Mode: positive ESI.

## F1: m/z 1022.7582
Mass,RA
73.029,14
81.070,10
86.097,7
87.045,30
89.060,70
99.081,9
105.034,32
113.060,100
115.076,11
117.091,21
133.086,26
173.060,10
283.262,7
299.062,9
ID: Ion formula probably C51H108NO18+. This spectrum alone may not be enough to confirm it. tR 34.6 min.
Fragment ions: 283.262 C18H35O2+ | 117.091 C6H13O2+ | 115.076 C6H11O2+ | 113.060 C6H9O2+ | 105.034 C7H5O+ | 99.081 C6H11O+ | 89.060 C4H9O2+ | 87.045 C4H7O2+ | 81.070 C6H9+ | 73.029 C3H5O2+

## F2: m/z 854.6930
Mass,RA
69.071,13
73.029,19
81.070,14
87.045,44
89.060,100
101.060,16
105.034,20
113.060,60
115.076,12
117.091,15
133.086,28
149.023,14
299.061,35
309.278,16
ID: Small ions: 89.060 C4H9O2+, 87.045 C4H7O2+, 73.029 C3H5O2+, 69.071 C5H9+. No formula scored well. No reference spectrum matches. tR 34.7 min.

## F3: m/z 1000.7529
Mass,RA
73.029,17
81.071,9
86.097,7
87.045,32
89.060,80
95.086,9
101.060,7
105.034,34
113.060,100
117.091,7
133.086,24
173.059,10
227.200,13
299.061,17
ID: Small ions: 89.060 C4H9O2+, 87.045 C4H7O2+, 86.097 C5H12N+, 81.071 C6H9+, 73.029 C3H5O2+. No formula scored well. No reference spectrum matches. tR 34.7 min.

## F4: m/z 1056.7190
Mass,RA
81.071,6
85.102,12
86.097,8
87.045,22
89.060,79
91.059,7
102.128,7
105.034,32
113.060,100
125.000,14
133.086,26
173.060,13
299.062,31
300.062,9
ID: Small ions: 102.128 C6H16N+, 89.060 C4H9O2+, 87.045 C4H7O2+, 86.097 C5H12N+, 85.102 C6H13+, 81.071 C6H9+. No formula scored well. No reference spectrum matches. tR 34.7 min.

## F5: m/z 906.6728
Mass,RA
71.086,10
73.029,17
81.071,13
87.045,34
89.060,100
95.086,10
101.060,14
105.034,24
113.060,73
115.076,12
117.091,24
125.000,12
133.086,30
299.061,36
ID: Small ions: 89.060 C4H9O2+, 87.045 C4H7O2+, 81.071 C6H9+, 73.029 C3H5O2+, 71.086 C5H11+. No formula scored well. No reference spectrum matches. tR 34.8 min.

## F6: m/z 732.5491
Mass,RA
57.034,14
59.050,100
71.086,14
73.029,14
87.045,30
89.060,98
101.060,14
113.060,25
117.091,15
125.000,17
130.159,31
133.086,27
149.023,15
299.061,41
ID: Ion formula probably C36H78NO13+. tR 34.8 min.
Fragment ions: 117.091 C6H13O2+ | 113.060 C6H9O2+ | 101.060 C5H9O2+ | 89.060 C4H9O2+ | 87.045 C4H7O2+ | 73.029 C3H5O2+ | 71.086 C5H11+ | 59.050 C3H7O+ | 57.034 C3H5O+

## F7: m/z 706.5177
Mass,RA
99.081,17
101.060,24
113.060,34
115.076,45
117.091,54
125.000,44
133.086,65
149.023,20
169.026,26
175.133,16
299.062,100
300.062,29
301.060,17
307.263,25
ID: No formula scored well. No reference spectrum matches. tR 34.8 min.

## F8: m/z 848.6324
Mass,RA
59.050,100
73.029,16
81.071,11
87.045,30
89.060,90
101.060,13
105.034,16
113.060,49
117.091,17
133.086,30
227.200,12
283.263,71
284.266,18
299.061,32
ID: Small ions: 89.060 C4H9O2+, 87.045 C4H7O2+, 81.071 C6H9+, 73.029 C3H5O2+, 59.050 C3H7O+. No formula scored well. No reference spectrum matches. tR 34.8 min.

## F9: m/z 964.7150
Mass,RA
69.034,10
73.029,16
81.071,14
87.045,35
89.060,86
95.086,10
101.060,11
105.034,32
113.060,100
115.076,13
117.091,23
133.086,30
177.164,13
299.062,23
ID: Small ions: 89.060 C4H9O2+, 87.045 C4H7O2+, 81.071 C6H9+, 73.029 C3H5O2+. No formula scored well. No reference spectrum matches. tR 34.8 min.

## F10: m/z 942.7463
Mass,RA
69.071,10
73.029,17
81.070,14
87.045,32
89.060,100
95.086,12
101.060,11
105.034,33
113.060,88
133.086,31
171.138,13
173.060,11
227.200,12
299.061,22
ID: Small ions: 89.060 C4H9O2+, 87.045 C4H7O2+, 81.070 C6H9+, 73.029 C3H5O2+, 69.071 C5H9+. No formula scored well. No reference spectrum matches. tR 34.8 min.

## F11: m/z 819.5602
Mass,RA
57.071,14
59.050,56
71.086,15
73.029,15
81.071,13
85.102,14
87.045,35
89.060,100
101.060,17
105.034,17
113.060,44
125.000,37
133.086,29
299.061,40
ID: Small ions: 89.060 C4H9O2+, 87.045 C4H7O2+, 85.102 C6H13+, 81.071 C6H9+, 73.029 C3H5O2+, 71.086 C5H11+, 59.050 C3H7O+, 57.071 C4H9+. No formula scored well. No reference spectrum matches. tR 34.8 min.

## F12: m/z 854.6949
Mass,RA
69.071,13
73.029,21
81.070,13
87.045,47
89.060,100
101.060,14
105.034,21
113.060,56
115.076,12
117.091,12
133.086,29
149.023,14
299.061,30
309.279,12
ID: Small ions: 89.060 C4H9O2+, 87.045 C4H7O2+, 81.070 C6H9+, 73.029 C3H5O2+, 69.071 C5H9+. No formula scored well. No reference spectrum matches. tR 34.9 min.

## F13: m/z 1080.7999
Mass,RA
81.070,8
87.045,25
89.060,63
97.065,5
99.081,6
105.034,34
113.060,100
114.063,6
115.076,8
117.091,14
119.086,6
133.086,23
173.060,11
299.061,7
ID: Small ions: 89.060 C4H9O2+, 87.045 C4H7O2+, 81.070 C6H9+. No formula scored well. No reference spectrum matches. tR 34.9 min.

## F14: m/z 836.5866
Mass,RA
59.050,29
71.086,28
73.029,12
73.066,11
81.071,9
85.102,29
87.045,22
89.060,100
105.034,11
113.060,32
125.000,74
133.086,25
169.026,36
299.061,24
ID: Small ions: 89.060 C4H9O2+, 87.045 C4H7O2+, 85.102 C6H13+, 81.071 C6H9+, 73.029 C3H5O2+, 71.086 C5H11+, 59.050 C3H7O+. No formula scored well. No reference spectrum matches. tR 34.9 min.

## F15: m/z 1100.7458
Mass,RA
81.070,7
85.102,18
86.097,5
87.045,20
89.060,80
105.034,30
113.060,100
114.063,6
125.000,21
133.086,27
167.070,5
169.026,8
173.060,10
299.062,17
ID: Small ions: 89.060 C4H9O2+, 87.045 C4H7O2+, 85.102 C6H13+. No formula scored well. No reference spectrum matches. tR 34.9 min.

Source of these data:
Source: Theonella swinhoei
Acquired on: Q Exactive
Strain: yellow chemotype
Study: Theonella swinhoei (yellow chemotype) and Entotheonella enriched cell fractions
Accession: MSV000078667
